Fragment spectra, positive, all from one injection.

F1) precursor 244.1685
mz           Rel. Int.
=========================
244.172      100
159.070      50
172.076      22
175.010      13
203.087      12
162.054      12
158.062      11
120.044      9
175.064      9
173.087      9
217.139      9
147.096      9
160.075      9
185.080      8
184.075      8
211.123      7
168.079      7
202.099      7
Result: The ion is C16H22NO+. RT 3.4 min.

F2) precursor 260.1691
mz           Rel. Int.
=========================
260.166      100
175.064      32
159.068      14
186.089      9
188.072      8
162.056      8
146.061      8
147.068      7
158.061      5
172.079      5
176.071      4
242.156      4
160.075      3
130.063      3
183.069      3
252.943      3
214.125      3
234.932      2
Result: Probably not a sample metabolite as such: calcium adduct ion, CaC15H26N+. RT 3.5 min.

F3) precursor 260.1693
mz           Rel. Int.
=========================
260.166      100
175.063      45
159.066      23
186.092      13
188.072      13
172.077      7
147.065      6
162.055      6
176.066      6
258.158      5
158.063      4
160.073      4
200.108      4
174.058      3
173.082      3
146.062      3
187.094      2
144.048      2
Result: Probably not a sample metabolite as such: calcium adduct ion, CaC15H26N+. RT 3.5 min.

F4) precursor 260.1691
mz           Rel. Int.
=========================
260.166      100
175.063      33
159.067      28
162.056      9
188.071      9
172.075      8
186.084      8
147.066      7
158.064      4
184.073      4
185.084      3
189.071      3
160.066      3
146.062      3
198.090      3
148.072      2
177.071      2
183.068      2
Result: Probably not a sample metabolite as such: calcium adduct ion, CaC15H26N+. RT 3.5 min.

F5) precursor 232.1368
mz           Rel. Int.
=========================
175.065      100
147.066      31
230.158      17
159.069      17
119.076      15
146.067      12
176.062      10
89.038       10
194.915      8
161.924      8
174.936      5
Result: Probably not a sample metabolite as such: calcium adduct ion, CaC13H22N+. This scan alone may not settle the call. RT 3.5 min.

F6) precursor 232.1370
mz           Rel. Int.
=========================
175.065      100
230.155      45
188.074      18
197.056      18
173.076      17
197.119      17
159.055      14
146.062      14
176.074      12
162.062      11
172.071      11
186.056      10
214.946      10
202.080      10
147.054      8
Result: Probably not a sample metabolite as such: calcium adduct ion, CaC13H22N+. This scan alone may not settle the call. RT 3.6 min.

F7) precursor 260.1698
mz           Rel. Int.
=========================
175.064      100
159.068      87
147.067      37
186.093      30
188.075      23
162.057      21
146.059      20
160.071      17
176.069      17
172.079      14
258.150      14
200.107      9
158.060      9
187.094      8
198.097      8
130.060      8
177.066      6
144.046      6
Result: Probably not a sample metabolite as such: calcium adduct ion, CaC15H26N+. RT 3.6 min.

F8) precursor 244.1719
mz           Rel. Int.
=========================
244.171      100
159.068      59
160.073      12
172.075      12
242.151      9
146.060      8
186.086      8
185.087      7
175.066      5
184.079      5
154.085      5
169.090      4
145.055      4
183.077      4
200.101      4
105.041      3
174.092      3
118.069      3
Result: [M+H]+ of C16H21NO, probably HHQ, CCCCCCCc1cc(=O)c2ccccc2[nH]1. This scan alone may not settle the call. RT 3.7 min.
Ranked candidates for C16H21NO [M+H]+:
  HHQ, CCCCCCCc1cc(=O)c2ccccc2[nH]1 0.73
  none of these 0.27
Peak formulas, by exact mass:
  m/z 146.060 C9H8NO+ from *c1cc(=O)c2ccccc2[nH]1
  m/z 172.075 C11H10NO+ from *CCc1cc(=O)c2ccccc2[nH]1
  m/z 174.092 C11H12NO+ from *CCc1cc(=O)c2ccccc2[nH]1
  m/z 244.171 C16H22NO+ (precursor)

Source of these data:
Organism: Pseudomonas aeruginosa
Instrument: microTOF LC
Study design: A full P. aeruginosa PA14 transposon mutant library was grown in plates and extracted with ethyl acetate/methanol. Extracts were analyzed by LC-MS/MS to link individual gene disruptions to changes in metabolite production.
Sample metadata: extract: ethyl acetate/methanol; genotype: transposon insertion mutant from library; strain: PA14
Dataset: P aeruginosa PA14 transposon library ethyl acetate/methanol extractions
